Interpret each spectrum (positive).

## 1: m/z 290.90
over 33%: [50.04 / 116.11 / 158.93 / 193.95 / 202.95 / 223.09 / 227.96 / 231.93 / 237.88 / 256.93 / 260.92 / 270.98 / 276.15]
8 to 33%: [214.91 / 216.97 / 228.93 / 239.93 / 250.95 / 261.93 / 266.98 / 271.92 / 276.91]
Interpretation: Reads as inorganic or metal-containing ion. Estimated probability 0.65. Elutes at 4.8 min.

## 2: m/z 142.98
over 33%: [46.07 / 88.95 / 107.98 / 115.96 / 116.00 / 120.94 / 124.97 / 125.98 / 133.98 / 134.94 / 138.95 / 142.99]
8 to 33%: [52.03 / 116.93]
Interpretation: Reads as inorganic or metal-containing ion. Estimated probability 0.65. Elutes at 4.4 min.

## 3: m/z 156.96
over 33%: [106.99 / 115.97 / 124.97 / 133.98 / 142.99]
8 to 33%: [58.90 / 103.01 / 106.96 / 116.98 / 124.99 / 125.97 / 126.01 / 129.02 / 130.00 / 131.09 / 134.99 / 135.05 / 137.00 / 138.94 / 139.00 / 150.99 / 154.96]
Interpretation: Reads as inorganic or metal-containing ion. Estimated probability 0.65. Elutes at 4.6 min.

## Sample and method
Instrument: maXis
Run details: dose: 8 mg per 100 uL; run type: medium control; material: plant feed
Title: Autism MIA mouse model 20140808
Tags: proteomics
